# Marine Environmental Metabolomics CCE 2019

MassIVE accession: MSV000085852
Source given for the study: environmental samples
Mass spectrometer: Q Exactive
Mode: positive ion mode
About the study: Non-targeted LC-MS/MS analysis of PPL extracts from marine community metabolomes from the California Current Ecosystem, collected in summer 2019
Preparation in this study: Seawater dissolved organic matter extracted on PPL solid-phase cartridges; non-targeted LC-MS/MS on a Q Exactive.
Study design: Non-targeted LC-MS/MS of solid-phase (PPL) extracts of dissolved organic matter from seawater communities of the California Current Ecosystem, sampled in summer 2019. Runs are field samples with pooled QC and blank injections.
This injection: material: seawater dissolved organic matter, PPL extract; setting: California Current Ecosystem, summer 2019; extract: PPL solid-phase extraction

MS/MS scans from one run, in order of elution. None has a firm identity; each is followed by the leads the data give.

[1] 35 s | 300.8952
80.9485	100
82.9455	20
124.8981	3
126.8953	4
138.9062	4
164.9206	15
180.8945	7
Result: Reads as inorganic or metal-containing ion.

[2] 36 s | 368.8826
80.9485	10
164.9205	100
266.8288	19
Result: Reads as inorganic or metal-containing ion.

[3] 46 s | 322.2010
87.0446	45	C4H7O2+
98.0607	43	C5H8NO+
99.0447	41	C5H7O2+
121.0289	45	C7H5O2+
130.0867	82	C6H12NO2+
144.1017	79	C7H14NO2+
146.0815	53	C6H12NO3+
160.0973	70	C7H14NO3+
278.1042	42
288.1097	37
292.1404	42
306.0985	57
306.1527	100
307.1265	57
Result: Ion formula C18H28NO4+; adduct and structure open. This scan alone may not settle the call.

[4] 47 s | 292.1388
95.0500	42	C6H7O+
112.0762	42	C6H10NO+
116.0708	35	C5H10NO2+
125.0712	40
126.0555	58	C6H8NO2+
130.0865	56	C6H12NO2+
152.0707	37	C8H10NO2+
153.0552	41	C8H9O3+
169.0983	37
178.0870	39	C10H12NO2+
211.1083	58
229.1191	100
246.1124	40
275.1023	36
Result: Ion formula C12H22NO7+; adduct and structure open. This scan alone may not settle the call.

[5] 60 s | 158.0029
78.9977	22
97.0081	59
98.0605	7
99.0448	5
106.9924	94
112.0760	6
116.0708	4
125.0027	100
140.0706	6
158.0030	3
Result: Unassigned.

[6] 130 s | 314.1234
124.0761	30	C7H10NO+
205.0859	31	C12H13O3+
232.0969	30	C13H14NO3+ loss of CH6O4
233.0802	35
250.1067	43
251.0900	53
268.1192	34	C13H18NO5+ loss of CH2O2
278.1039	35	C14H16NO5+ loss of 2 H2O
279.0882	68	C14H15O6+ loss of H2O + NH3
279.1237	31
296.1140	100	C14H18NO6+ loss of H2O
296.1517	29
297.1036	87
314.1253	50	C14H20NO7+ precursor
Result: Ion C14H20NO7+, likely [M+H]+ of C14H19NO7; structure open.

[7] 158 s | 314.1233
103.0395	32	C4H7O3+
208.0970	28	C11H14NO3+
233.0804	40
250.1073	56	C13H16NO4+ loss of CH2O2 + H2O
251.0901	44
268.1184	44	C13H18NO5+ loss of CH2O2
278.1039	41	C14H16NO5+ loss of 2 H2O
279.0878	53	C14H15O6+ loss of H2O + NH3
279.1251	39
296.1138	100	C14H18NO6+ loss of H2O
296.1502	27
297.0992	69
297.1397	34
314.1258	77	C14H20NO7+ precursor
Result: Ion C14H20NO7+, likely [M+H]+ of C14H19NO7; structure open.

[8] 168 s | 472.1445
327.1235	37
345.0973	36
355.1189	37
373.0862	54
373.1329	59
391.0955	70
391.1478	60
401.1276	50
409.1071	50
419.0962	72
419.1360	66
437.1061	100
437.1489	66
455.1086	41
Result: Ion C20H26NO12+, likely [M+NH4]+ of C20H22O12; structure open.

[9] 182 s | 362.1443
217.0855	28
235.0962	47
245.0806	28
253.1076	33	C13H17O5+
263.0918	68	C14H15O5+ loss of CH9NO4
281.1020	100	C14H17O6+ loss of CH7NO3
291.0863	36	C15H15O6+ loss of H9NO3
299.1122	63
309.0970	86	C15H17O7+ loss of 2 H2O + NH3
309.1334	33
327.1072	100
344.1160	30
344.1557	28
345.1114	34
Result: Ion C15H24NO9+, likely [M+NH4]+ of C15H20O9; structure open.

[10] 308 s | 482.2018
337.1435	28	C21H21O4+
341.1386	25	C20H21O5+
355.1541	29	C21H23O5+
373.1646	22	C21H25O6+
383.1465	54
383.1945	23	C19H29NO7+•
387.1442	24	C21H23O7+ loss of C2H9NO3
401.1591	66
411.1380	32
419.1723	46	C22H27O8+ loss of CH5NO2
429.1491	65
429.1964	24
447.1631	100
465.1777	55	C23H29O10+ loss of NH3
Result: Ion formula C23H32NO10+; adduct and structure open.

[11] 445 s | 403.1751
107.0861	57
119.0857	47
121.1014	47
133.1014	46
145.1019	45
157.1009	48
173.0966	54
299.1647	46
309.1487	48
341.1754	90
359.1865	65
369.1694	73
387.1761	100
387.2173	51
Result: Reads as metal adduct ion.

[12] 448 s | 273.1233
157.1012	3
171.1169	4	C13H15+
185.0964	6	C13H13O+ loss of C2H4N2O2
199.1116	4	C14H15O+ loss of CH2N2O2
209.0968	7
213.1274	5
227.1068	11
227.1423	5
230.1052	5	C13H14N2O2+•
245.1287	9	C14H17N2O2+ loss of CO
255.1003	4
255.1383	4
258.1005	3	C14H14N2O3+•
273.1237	100	C15H17N2O3+ precursor
Result: Ion formula probably C15H17N2O3+. The call may need more than this one scan.

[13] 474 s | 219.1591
85.1018	10	C6H13+ (*CCCCCC)
113.0965	4	C7H13O+ (*C(=O)CCCCCC)
131.0858	3
145.1015	4
157.1013	3
157.1224	100	C9H17O2+ (*CCOC(=O)CCCCCC)
159.0807	3
159.1167	5
173.0962	4
173.1326	7
191.1067	4
201.0910	7
201.1271	4
Result: Likely 2-(2-hydroxyethoxy)ethyl heptanoate, CCCCCCC(=O)OCCOCCO (C11H22O4, [M+H]+). Likely class: Fatty Acyls.
Candidates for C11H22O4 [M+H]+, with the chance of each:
- 2-(2-hydroxyethoxy)ethyl heptanoate, CCCCCCC(=O)OCCOCCO 71%
- something else 29%

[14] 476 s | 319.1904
145.1014	21
171.1169	21	C13H15+
173.0963	23
185.0963	21	C13H13O+
213.0919	20
213.1274	20	C15H17O+
255.1383	21	C17H19O2+ loss of C2H8O2
259.0970	62
273.1129	100
273.1487	31	C17H21O3+ loss of C2H6O
301.1076	21
301.1439	34
301.1805	33	C19H25O3+ loss of H2O
319.1914	47	C19H27O4+ precursor
Result: Ion formula probably C19H27O4+.

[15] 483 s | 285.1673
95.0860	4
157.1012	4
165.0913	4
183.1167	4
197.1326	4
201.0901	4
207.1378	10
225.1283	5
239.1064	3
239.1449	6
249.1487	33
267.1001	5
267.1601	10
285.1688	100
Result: Fragments with one fitting formula: 95.0860 C7H11+.

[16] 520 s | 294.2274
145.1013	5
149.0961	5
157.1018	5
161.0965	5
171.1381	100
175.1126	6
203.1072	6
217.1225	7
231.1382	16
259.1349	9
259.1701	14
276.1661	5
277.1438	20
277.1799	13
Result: Ion formula C14H32NO5+; adduct and structure open. Another ion of the same compound would help confirm this. Some main peaks are unassigned, so the spectrum may be mixed.

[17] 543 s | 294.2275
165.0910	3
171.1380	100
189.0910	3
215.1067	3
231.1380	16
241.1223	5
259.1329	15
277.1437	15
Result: Ion formula C14H32NO5+; adduct and structure open. Some main peaks are unassigned, so the spectrum may be mixed.

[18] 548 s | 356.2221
119.0860	9	C9H11+
121.1015	15	C9H13+
133.1015	10
205.1592	24	C14H21O+
233.1538	100	C15H21O2+
251.1641	76	C15H23O3+
257.1548	11	C17H21O2+ loss of C5H9NO
282.2220	13	C20H28N+ loss of C2H2O3
303.1591	12
321.1279	12
321.1694	10
339.1361	18
339.1793	12
356.2241	81	C22H30NO3+ precursor
Result: Ion formula probably C22H30NO3+.

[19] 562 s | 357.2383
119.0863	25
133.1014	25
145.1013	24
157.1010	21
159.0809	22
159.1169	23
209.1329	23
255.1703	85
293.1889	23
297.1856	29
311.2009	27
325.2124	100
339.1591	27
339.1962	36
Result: Mass differences fit CH4O to 325.2124. Fragments with one fitting formula: 159.1169 C12H15+, 119.0863 C9H11+.

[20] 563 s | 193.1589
95.0859	49	C7H11+ loss of C6H10O
99.0446	100
105.0704	34	C8H9+ loss of C5H12O
107.0860	31	C8H11+ loss of C5H10O
109.0652	23	C7H9O+ loss of C6H12
109.1018	22	C8H13+ loss of C5H8O
119.0859	44	C9H11+ loss of C4H10O
133.1012	80
137.0597	49
147.1169	52	C11H15+ loss of C2H6O
151.1122	23	C10H15O+ loss of C3H6
175.1120	55
175.1485	23	C13H19+ loss of H2O
193.1592	25	C13H21O+ precursor
Result: Ion formula C13H21O+; adduct and structure open. May be an in-source fragment.

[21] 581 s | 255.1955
79.0549	91	C6H7+
81.0706	69	C6H9+
95.0861	53	C7H11+
97.0653	35	C6H9O+
107.0496	61	C7H7O+
109.1016	40	C8H13+
121.1014	40	C9H13+
125.0600	48	C7H9O2+
135.0443	100
153.0548	47
153.0913	56	C9H13O2+
181.0862	36
236.9908	41
237.1847	77
Result: Ion formula C15H27O3+; adduct and structure open.

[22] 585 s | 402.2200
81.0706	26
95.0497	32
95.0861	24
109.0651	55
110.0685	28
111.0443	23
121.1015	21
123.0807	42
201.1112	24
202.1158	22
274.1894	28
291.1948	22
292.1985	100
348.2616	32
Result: Ion formula probably C20H33O8+. What was isolated is the M+1 isotope of that ion.

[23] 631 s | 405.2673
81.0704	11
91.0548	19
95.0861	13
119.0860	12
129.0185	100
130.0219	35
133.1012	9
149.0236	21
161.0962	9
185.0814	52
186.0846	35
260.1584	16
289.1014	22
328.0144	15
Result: Fragments with one fitting formula: 119.0860 C9H11+, 95.0861 C7H11+, 91.0548 C7H7+, 81.0704 C6H9+. Often a marker: 91.0548 (benzyl or tropylium); isomers are possible.

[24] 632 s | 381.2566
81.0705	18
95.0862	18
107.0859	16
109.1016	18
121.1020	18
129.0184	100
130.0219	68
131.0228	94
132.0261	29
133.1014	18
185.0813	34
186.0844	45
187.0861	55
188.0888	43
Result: Fragments with one fitting formula: 121.1020 C9H13+, 109.1016 C8H13+, 107.0859 C8H11+, 95.0862 C7H11+, 81.0705 C6H9+.

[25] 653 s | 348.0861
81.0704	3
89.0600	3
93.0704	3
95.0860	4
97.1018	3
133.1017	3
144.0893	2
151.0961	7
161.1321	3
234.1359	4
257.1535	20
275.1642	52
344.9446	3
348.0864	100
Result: Fragments with one fitting formula: 97.1018 C7H13+, 95.0860 C7H11+, 93.0704 C7H9+, 89.0600 C4H9O2+, 81.0704 C6H9+.

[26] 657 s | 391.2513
88.9697	7	C2HO2S+
107.0862	3
109.1016	3
119.0860	3
130.9801	12	C4H3O3S+
148.9904	100	C4H5O4S+
149.0234	30
167.0010	83	C4H7O5S+
Result: Ion C20H39O5S+, likely [M+H]+ of C20H38O5S; structure open.
Candidates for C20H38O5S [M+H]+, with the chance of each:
- CCCCC(CC)COC(=O)CS(=O)CC(=O)OCC(CC)CCCC (in silico) 13%
- bis(2-ethylhexyl) 2-hydroxysulfanylbutanedioate, CCCCC(CC)COC(=O)CC(SO)C(=O)OCC(CC)CCCC 4%
- something else 83%
